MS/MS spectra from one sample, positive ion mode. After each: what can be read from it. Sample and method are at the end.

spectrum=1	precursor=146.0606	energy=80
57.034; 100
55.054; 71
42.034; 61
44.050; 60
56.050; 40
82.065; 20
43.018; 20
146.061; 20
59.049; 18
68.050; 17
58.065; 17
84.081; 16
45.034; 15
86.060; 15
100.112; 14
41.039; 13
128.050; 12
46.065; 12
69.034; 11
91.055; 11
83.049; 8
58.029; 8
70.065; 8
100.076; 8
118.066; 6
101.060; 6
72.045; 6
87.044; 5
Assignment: Composition C9H8NO+; not identified further. May be an in-source fragment.

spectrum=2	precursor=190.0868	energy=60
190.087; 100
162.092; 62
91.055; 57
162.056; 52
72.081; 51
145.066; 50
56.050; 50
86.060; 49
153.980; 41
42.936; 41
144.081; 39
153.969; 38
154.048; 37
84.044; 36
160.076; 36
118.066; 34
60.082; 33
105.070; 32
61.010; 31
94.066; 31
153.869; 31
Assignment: Likely formula C11H11NO2 ([M+H]+, ion C11H12NO2+). Estimated probability 0.86.
Candidates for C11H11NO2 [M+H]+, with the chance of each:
2-methyl-2,3,6,8-tetrahydrofuro[2,3-e]indol-7-one, CC1Cc2ccc3c(c2O1)CC(=O)N3 (0.17)
3-methyl-3-phenylpyrrolidine-2,5-dione, CC1(c2ccccc2)CC(=O)NC1=O (0.05)
5-(3-methyloxiran-2-yl)-1,3-dihydroindol-2-one, CC1OC1c1ccc2c(c1)CC(=O)N2 (0.04)
not listed (0.74)
Peak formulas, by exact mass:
m/z 56.050 C3H6N+ (C8H6O2 lost)
m/z 84.044 C4H6NO+ (C7H6O lost)
m/z 86.060 C4H8NO+ (C7H4O lost)
m/z 91.055 C7H7+ (C4H5NO2 lost)
m/z 94.066 C6H8N+ (C5H4O2 lost)
m/z 105.070 C8H9+ (C3H3NO2 lost)
m/z 118.066 C8H8N+ (C3H4O2 lost)
m/z 144.081 C10H10N+ (CH2O2 lost)
m/z 145.066 C10H9O+ (CH3NO lost)
m/z 162.056 C9H8NO2+ (C2H4 lost)
m/z 162.092 C10H12NO+ (CO lost)
m/z 190.087 C11H12NO2+ (precursor)

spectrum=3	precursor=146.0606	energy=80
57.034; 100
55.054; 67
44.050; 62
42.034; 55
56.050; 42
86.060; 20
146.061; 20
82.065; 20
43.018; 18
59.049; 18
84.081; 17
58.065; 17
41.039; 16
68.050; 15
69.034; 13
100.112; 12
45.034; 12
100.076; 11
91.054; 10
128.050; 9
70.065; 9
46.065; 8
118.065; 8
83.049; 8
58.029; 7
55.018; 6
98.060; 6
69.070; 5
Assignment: Composition C9H8NO+; not identified further. May be an in-source fragment.

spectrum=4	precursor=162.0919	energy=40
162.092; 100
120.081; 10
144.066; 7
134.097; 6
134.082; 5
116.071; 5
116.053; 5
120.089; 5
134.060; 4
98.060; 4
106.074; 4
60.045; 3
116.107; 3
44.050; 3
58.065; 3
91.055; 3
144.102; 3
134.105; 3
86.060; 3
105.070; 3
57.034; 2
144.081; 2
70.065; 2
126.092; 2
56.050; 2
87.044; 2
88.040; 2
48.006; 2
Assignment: Composition C10H12NO+; not identified further.

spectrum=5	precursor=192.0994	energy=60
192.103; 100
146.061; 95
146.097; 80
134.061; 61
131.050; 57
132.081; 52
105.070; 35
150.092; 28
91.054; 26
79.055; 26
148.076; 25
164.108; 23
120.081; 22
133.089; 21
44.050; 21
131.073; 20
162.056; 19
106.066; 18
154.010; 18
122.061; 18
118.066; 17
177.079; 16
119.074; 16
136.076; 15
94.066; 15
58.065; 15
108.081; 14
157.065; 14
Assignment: Low-mass fragments fit 150.092 C9H12NO+, 148.076 C9H10NO+, 146.061 C9H8NO+, 136.076 C8H10NO+, 122.061 C7H8NO+, 120.081 C8H10N+, 118.066 C8H8N+, 108.081 C7H10N+, 94.066 C6H8N+, 79.055 C6H7+, 58.065 C3H8N+, 44.050 C2H6N+. Possible markers: 136.076 (tyrosine immonium), 120.081 (phenylalanine immonium).

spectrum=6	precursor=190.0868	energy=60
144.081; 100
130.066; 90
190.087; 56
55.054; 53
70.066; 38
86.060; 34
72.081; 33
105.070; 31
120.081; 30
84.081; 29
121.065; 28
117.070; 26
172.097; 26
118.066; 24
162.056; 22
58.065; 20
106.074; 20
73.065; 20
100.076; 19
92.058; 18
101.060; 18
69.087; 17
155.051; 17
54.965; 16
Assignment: Likely formula C11H11NO2 ([M+H]+, ion C11H12NO2+). Estimated probability 0.88.
Candidates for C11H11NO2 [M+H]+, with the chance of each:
Indole-3-propionic acid, O=C(O)CCc1c[nH]c2ccccc12 (0.30)
not listed (0.70)
Peak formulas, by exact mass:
m/z 55.054 C4H7+ (C7H5NO2 lost)
m/z 58.065 C3H8N+ (C8H4O2 lost)
m/z 70.066 C4H8N+ (C7H4O2 lost)
m/z 86.060 C4H8NO+ (C7H4O lost)
m/z 101.060 C5H9O2+ (C6H3N lost)
m/z 105.070 C8H9+ (C3H3NO2 lost)
m/z 117.070 C9H9+ (C2H3NO2 lost)
m/z 118.066 C8H8N+ (C3H4O2 lost)
m/z 120.081 C8H10N+ (C3H2O2 lost)
m/z 121.065 C8H9O+ (C3H3NO lost)
m/z 130.066 C9H8N+ (C2H4O2 lost)
m/z 144.081 C10H10N+ (CH2O2 lost)
m/z 155.051 C11H7O+ (H2O + NH3 lost)
m/z 162.056 C9H8NO2+ (C2H4 lost)
m/z 190.087 C11H12NO2+ (precursor)

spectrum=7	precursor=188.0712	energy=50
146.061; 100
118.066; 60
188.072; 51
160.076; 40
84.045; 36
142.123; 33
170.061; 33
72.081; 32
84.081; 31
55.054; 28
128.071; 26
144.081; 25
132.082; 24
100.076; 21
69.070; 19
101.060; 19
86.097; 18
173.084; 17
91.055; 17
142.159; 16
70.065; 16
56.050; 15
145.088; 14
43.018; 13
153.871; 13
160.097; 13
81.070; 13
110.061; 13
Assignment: Composition C11H10NO2+; not identified further.

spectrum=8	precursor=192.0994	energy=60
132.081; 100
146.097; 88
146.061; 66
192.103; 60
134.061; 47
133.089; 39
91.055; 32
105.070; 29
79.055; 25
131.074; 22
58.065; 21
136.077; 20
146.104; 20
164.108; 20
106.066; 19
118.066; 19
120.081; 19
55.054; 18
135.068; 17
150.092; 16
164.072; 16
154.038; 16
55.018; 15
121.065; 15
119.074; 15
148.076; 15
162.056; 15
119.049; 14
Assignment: Low-mass fragments fit 146.061 C9H8NO+, 136.077 C8H10NO+, 118.066 C8H8N+, 79.055 C6H7+, 58.065 C3H8N+, 55.054 C4H7+, 55.018 C3H3O+. Possible markers: 136.077 (tyrosine immonium).

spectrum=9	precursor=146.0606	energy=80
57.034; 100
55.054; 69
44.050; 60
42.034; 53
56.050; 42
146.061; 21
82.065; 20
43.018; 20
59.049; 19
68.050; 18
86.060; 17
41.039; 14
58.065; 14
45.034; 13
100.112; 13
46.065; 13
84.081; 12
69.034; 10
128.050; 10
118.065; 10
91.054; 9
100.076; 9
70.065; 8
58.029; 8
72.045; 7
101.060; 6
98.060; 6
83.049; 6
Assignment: Composition C9H8NO+; not identified further. May be an in-source fragment.

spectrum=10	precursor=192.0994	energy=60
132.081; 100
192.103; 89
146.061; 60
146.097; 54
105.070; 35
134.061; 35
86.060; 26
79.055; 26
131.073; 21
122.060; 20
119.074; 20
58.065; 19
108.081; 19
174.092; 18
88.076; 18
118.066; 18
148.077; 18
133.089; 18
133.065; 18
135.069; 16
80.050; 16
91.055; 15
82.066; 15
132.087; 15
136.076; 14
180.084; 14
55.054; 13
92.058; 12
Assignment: Low-mass fragments fit 146.061 C9H8NO+, 136.076 C8H10NO+, 122.060 C7H8NO+, 118.066 C8H8N+, 108.081 C7H10N+, 88.076 C4H10NO+, 86.060 C4H8NO+, 82.066 C5H8N+, 80.050 C5H6N+, 79.055 C6H7+, 58.065 C3H8N+, 55.054 C4H7+.

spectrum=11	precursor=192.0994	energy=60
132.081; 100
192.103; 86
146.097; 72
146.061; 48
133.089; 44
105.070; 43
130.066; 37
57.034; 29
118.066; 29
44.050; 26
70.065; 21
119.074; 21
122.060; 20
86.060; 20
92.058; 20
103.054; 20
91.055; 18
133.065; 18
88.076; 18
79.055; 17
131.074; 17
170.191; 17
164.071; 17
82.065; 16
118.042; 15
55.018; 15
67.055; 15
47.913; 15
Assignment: Low-mass fragments fit 146.061 C9H8NO+, 122.060 C7H8NO+, 118.066 C8H8N+, 86.060 C4H8NO+, 82.065 C5H8N+, 79.055 C6H7+, 70.065 C4H8N+, 67.055 C5H7+, 57.034 C3H5O+, 55.018 C3H3O+, 44.050 C2H6N+. Possible markers: 70.065 (proline immonium).

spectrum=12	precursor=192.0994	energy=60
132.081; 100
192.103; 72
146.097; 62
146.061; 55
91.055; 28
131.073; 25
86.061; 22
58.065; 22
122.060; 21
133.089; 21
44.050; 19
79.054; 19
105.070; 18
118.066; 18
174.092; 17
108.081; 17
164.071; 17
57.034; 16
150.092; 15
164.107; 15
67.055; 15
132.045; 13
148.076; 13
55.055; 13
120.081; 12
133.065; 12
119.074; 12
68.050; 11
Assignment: Low-mass fragments fit 146.061 C9H8NO+, 122.060 C7H8NO+, 118.066 C8H8N+, 108.081 C7H10N+, 86.061 C4H8NO+, 79.054 C6H7+, 68.050 C4H6N+, 67.055 C5H7+, 58.065 C3H8N+, 57.034 C3H5O+, 55.055 C4H7+, 44.050 C2H6N+.

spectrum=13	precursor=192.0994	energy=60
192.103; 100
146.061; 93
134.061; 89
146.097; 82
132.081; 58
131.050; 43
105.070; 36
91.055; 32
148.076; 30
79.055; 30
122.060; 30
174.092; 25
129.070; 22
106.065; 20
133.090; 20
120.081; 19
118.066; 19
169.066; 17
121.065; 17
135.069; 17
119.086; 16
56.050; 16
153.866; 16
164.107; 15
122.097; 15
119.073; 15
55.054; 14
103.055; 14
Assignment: Low-mass fragments fit 122.097 C8H12N+, 122.060 C7H8NO+, 120.081 C8H10N+, 118.066 C8H8N+, 79.055 C6H7+, 56.050 C3H6N+, 55.054 C4H7+. Possible markers: 120.081 (phenylalanine immonium).

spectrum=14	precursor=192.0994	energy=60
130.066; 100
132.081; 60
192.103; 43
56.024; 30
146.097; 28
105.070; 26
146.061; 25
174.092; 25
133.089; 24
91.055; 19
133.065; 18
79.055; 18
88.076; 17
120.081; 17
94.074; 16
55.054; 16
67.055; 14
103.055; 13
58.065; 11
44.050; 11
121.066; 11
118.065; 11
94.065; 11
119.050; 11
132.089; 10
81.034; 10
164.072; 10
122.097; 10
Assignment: Low-mass fragments fit 146.061 C9H8NO+, 122.097 C8H12N+, 120.081 C8H10N+, 94.065 C6H8N+, 88.076 C4H10NO+, 81.034 C5H5O+, 79.055 C6H7+, 67.055 C5H7+, 58.065 C3H8N+, 55.054 C4H7+, 44.050 C2H6N+. Possible markers: 120.081 (phenylalanine immonium).

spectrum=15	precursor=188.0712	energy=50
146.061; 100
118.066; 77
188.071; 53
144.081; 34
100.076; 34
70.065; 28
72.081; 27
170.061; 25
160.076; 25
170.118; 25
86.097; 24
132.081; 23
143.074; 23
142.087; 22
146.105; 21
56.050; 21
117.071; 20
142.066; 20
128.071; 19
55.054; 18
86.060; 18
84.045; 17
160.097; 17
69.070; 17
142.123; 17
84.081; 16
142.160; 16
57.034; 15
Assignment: Composition C11H10NO2+; not identified further.

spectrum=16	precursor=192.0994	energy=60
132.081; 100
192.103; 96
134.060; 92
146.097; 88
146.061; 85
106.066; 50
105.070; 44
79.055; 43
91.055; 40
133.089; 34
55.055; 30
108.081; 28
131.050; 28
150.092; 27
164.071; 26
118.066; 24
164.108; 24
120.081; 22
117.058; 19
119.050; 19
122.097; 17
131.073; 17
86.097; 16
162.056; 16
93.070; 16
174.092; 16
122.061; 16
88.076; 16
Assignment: Low-mass fragments fit 150.092 C9H12NO+, 122.097 C8H12N+, 122.061 C7H8NO+, 120.081 C8H10N+, 108.081 C7H10N+, 93.070 C7H9+, 88.076 C4H10NO+, 86.097 C5H12N+, 79.055 C6H7+, 55.055 C4H7+. Possible markers: 120.081 (phenylalanine immonium), 86.097 (leucine or isoleucine immonium).

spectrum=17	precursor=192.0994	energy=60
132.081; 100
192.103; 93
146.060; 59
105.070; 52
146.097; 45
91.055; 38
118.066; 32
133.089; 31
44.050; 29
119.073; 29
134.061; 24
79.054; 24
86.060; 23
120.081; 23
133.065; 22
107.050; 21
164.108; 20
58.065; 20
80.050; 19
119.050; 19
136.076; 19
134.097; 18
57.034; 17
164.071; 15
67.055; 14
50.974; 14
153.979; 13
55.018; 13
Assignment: Low-mass fragments fit 146.060 C9H8NO+, 136.076 C8H10NO+, 134.061 C8H8NO+, 120.081 C8H10N+, 118.066 C8H8N+, 86.060 C4H8NO+, 80.050 C5H6N+, 79.054 C6H7+, 67.055 C5H7+, 58.065 C3H8N+, 57.034 C3H5O+, 55.018 C3H3O+, 44.050 C2H6N+. Possible markers: 136.076 (tyrosine immonium), 120.081 (phenylalanine immonium).

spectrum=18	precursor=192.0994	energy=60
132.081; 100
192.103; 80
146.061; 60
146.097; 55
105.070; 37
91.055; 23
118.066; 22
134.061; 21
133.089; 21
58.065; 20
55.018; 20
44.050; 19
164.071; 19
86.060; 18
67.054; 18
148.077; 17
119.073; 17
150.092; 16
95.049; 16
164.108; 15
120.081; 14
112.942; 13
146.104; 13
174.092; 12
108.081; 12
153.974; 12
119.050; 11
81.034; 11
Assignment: Low-mass fragments fit 150.092 C9H12NO+, 146.061 C9H8NO+, 134.061 C8H8NO+, 120.081 C8H10N+, 118.066 C8H8N+, 108.081 C7H10N+, 95.049 C6H7O+, 86.060 C4H8NO+, 81.034 C5H5O+, 67.054 C5H7+, 58.065 C3H8N+, 55.018 C3H3O+, 44.050 C2H6N+.

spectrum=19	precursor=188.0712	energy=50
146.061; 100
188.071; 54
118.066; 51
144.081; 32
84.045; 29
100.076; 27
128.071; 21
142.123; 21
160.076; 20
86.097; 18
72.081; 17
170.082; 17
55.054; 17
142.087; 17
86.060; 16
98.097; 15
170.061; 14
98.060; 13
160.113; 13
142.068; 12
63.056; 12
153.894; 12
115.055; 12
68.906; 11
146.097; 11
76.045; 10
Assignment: Composition C11H10NO2+; not identified further.

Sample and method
Instrument: Thermo Orbitrap Exploris 480
Run details: clinical group: ME/CFS patient; material: feces; extract: 50% methanol, C18 solid phase extraction; condition: MECFS; chromatography: Reversed phase; CORTECS UPLC T3 (50 x 2.1mm, 1.6um); sample source: Fecal sample
Data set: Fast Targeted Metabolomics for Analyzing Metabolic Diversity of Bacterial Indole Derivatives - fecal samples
